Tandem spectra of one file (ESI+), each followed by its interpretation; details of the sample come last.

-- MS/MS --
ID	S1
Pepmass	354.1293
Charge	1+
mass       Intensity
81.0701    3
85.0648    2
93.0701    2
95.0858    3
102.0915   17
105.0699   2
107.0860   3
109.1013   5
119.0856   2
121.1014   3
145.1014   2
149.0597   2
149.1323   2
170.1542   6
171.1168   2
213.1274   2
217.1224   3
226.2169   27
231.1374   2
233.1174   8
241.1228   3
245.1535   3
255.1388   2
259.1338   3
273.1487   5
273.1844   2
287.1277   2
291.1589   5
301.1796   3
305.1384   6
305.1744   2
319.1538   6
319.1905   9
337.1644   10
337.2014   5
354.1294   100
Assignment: Low-mass fragments fit 171.1168 C13H15+, 149.1323 C11H17+, 145.1014 C11H13+, 121.1014 C9H13+, 119.0856 C9H11+, 109.1013 C8H13+, 107.0860 C8H11+, 105.0699 C8H9+, 102.0915 C5H12NO+, 95.0858 C7H11+, 93.0701 C7H9+, 85.0648 C5H9O+, 81.0701 C6H9+. No formula scored well. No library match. Eluted at 486 s.

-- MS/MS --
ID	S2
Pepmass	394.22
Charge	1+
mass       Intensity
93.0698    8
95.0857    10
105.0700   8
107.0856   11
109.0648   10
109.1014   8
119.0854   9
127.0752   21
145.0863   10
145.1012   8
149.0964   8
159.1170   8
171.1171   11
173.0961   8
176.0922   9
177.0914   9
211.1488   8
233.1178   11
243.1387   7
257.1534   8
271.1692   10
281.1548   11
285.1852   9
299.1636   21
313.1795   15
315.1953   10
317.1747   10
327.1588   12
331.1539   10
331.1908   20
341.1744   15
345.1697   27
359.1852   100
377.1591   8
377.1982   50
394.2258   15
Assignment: Low-mass fragments fit 171.1171 C13H15+, 159.1170 C12H15+, 149.0964 C10H13O+, 145.1012 C11H13+, 145.0863 C7H13O3+, 119.0854 C9H11+, 109.1014 C8H13+, 109.0648 C7H9O+, 107.0856 C8H11+, 105.0700 C8H9+, 95.0857 C7H11+, 93.0698 C7H9+. No formula scored well. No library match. Eluted at 519 s.

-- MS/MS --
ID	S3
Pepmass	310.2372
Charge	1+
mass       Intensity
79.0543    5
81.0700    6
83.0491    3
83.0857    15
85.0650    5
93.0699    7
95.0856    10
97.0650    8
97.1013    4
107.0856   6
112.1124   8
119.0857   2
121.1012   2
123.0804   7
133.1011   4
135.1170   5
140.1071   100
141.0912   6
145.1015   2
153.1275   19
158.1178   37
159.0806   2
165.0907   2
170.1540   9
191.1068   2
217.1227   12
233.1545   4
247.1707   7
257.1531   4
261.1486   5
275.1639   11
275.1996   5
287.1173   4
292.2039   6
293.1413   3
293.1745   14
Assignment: Low-mass fragments fit 170.1540 C10H20NO+, 158.1178 C8H16NO2+, 153.1275 C10H17O+, 141.0912 C8H13O2+, 140.1071 C8H14NO+, 123.0804 C8H11O+, 112.1124 C7H14N+, 107.0856 C8H11+, 97.0650 C6H9O+, 95.0856 C7H11+, 93.0699 C7H9+, 83.0857 C6H11+, 81.0700 C6H9+. No formula scored well. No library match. Eluted at 535 s.

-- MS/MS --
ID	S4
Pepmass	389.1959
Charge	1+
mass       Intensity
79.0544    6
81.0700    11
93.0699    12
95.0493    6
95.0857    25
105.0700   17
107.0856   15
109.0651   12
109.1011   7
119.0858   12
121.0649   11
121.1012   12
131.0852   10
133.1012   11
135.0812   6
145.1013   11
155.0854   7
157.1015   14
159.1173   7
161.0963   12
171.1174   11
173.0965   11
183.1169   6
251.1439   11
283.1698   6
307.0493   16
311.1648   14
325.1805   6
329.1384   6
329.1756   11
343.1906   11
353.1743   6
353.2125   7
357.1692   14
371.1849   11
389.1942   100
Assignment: Low-mass fragments fit 171.1174 C13H15+, 159.1173 C12H15+, 157.1015 C12H13+, 155.0854 C12H11+, 145.1013 C11H13+, 135.0812 C9H11O+, 133.1012 C10H13+, 131.0852 C10H11+, 121.1012 C9H13+, 121.0649 C8H9O+, 119.0858 C9H11+, 109.1011 C8H13+, 109.0651 C7H9O+, 107.0856 C8H11+, 105.0700 C8H9+, 95.0857 C7H11+, 95.0493 C6H7O+, 93.0699 C7H9+, 81.0700 C6H9+, 79.0544 C6H7+. No formula scored well. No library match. Eluted at 536 s.

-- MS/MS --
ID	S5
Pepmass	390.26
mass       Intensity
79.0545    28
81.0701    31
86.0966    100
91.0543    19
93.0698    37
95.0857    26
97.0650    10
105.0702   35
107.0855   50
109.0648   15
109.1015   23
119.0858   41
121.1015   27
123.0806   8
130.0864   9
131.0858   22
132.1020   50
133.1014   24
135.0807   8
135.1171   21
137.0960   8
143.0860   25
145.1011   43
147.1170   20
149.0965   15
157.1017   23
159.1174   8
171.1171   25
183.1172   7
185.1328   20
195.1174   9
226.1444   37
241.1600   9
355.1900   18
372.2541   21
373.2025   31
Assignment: Low-mass fragments fit 171.1171 C13H15+, 159.1174 C12H15+, 157.1017 C12H13+, 149.0965 C10H13O+, 147.1170 C11H15+, 145.1011 C11H13+, 143.0860 C11H11+, 137.0960 C9H13O+, 135.1171 C10H15+, 135.0807 C9H11O+, 133.1014 C10H13+, 132.1020 C6H14NO2+, 131.0858 C10H11+, 130.0864 C6H12NO2+, 123.0806 C8H11O+, 121.1015 C9H13+, 119.0858 C9H11+, 109.1015 C8H13+, 109.0648 C7H9O+, 107.0855 C8H11+, 105.0702 C8H9+, 97.0650 C6H9O+, 95.0857 C7H11+, 93.0698 C7H9+, 91.0543 C7H7+, 86.0966 C5H12N+, 81.0701 C6H9+, 79.0545 C6H7+. Often a marker: 91.0543 (benzyl or tropylium), 86.0966 (leucine or isoleucine immonium); isomers are possible. No formula scored well. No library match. Eluted at 536 s.

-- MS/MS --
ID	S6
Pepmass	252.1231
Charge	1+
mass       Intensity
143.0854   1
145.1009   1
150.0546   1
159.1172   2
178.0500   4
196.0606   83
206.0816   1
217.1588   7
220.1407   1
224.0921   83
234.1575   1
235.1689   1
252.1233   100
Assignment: No formula scored well. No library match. Eluted at 540 s.

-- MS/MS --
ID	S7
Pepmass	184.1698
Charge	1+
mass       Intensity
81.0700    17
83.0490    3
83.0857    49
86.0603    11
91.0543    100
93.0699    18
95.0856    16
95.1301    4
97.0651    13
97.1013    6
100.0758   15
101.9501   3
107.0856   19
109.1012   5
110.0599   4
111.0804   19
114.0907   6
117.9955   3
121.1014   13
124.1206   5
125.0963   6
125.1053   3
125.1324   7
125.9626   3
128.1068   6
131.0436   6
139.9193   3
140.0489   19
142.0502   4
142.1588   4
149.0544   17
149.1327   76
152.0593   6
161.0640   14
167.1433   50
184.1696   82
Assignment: Low-mass fragments fit 167.1433 C11H19O+, 125.1324 C9H17+, 125.0963 C8H13O+, 111.0804 C7H11O+, 109.1012 C8H13+, 100.0758 C5H10NO+, 97.1013 C7H13+, 97.0651 C6H9O+, 95.0856 C7H11+, 86.0603 C4H8NO+, 83.0857 C6H11+, 81.0700 C6H9+. No formula scored well. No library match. Eluted at 542 s.

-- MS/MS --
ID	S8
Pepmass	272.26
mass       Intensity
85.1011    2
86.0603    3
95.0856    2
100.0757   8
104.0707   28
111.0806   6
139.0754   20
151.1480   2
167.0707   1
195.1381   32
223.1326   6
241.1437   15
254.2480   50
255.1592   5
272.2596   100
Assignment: Low-mass fragments fit 104.0707 C4H10NO2+, 100.0757 C5H10NO+, 86.0603 C4H8NO+. No formula scored well. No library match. Eluted at 544 s.

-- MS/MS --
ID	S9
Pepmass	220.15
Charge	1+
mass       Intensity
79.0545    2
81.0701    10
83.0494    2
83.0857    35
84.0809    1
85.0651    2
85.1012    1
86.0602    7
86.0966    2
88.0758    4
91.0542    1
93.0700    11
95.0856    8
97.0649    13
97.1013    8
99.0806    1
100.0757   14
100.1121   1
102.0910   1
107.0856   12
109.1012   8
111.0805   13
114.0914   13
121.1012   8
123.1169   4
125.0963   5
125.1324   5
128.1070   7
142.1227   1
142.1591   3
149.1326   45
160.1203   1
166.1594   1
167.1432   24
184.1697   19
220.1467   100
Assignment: Low-mass fragments fit 83.0857 C6H11+. No formula scored well. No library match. Eluted at 561 s.

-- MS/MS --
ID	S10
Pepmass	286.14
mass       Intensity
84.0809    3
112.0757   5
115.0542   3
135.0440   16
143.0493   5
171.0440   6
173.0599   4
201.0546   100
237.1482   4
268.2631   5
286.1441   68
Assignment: No formula scored well. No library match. Eluted at 565 s.

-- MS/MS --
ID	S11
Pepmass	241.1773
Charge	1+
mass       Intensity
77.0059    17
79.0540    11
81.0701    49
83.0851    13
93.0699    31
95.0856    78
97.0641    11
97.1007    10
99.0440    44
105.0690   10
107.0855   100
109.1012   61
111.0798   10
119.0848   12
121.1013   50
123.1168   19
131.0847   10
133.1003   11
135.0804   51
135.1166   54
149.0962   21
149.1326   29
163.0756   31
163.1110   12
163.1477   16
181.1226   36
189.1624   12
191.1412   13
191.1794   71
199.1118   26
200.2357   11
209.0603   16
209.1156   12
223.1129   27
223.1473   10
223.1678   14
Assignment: No formula scored well. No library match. Eluted at 567 s.

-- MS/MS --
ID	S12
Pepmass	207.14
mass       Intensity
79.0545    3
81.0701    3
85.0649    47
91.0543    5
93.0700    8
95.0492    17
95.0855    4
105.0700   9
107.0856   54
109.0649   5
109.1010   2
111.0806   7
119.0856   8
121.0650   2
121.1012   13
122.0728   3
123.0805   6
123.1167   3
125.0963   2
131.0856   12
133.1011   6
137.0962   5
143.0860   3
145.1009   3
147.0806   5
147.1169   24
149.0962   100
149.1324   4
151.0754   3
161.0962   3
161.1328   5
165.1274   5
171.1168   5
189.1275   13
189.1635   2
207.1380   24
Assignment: Low-mass fragments fit 161.1328 C12H17+, 149.0962 C10H13O+, 147.1169 C11H15+, 123.0805 C8H11O+, 121.1012 C9H13+, 119.0856 C9H11+, 111.0806 C7H11O+, 109.0649 C7H9O+, 107.0856 C8H11+, 105.0700 C8H9+, 95.0492 C6H7O+, 93.0700 C7H9+, 85.0649 C5H9O+. No formula scored well. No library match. Eluted at 568 s.

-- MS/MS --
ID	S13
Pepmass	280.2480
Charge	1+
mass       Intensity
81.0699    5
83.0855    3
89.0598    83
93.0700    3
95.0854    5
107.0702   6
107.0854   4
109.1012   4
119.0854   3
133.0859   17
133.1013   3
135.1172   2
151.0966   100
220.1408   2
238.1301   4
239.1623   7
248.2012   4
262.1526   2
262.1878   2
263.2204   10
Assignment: Low-mass fragments fit 107.0702 C4H11O3+. No formula scored well. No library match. Eluted at 571 s.

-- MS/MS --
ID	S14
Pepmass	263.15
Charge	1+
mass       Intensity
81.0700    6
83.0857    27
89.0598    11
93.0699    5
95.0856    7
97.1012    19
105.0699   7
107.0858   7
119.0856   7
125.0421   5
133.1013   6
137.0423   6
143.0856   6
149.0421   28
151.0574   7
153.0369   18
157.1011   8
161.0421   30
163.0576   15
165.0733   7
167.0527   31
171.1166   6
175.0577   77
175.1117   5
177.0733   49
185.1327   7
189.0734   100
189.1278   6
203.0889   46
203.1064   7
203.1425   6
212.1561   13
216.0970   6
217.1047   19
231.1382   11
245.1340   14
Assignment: Low-mass fragments fit 171.1166 C13H15+, 157.1011 C12H13+, 143.0856 C11H11+, 119.0856 C9H11+, 105.0699 C8H9+, 97.1012 C7H13+, 95.0856 C7H11+, 93.0699 C7H9+, 89.0598 C4H9O2+, 83.0857 C6H11+, 81.0700 C6H9+. No formula scored well. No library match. Eluted at 574 s.

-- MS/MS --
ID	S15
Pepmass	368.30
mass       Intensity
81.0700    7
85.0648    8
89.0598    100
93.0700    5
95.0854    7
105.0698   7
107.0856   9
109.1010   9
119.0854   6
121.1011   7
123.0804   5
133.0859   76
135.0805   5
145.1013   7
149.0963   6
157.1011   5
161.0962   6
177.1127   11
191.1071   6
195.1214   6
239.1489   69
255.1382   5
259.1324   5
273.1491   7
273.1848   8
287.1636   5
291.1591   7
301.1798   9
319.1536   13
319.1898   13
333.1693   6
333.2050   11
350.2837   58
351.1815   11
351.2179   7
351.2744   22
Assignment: Low-mass fragments fit 157.1011 C12H13+, 149.0963 C10H13O+, 145.1013 C11H13+, 135.0805 C9H11O+, 133.0859 C6H13O3+, 123.0804 C8H11O+, 121.1011 C9H13+, 119.0854 C9H11+, 109.1010 C8H13+, 107.0856 C8H11+, 105.0698 C8H9+, 95.0854 C7H11+, 93.0700 C7H9+, 89.0598 C4H9O2+, 85.0648 C5H9O+, 81.0700 C6H9+. Often a marker: 133.0859 (polyethylene glycol unit), 89.0598 (polyethylene glycol unit); isomers are possible. No formula scored well. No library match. Eluted at 574 s.

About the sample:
Source given for the study: environmental samples
MS platform: Q Exactive
Preparation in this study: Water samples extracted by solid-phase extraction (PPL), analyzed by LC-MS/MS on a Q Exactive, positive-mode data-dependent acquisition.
Extract: solid-phase extraction (PPL)
Material: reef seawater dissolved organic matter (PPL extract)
Setting: coral reef, Moorea
Dataset: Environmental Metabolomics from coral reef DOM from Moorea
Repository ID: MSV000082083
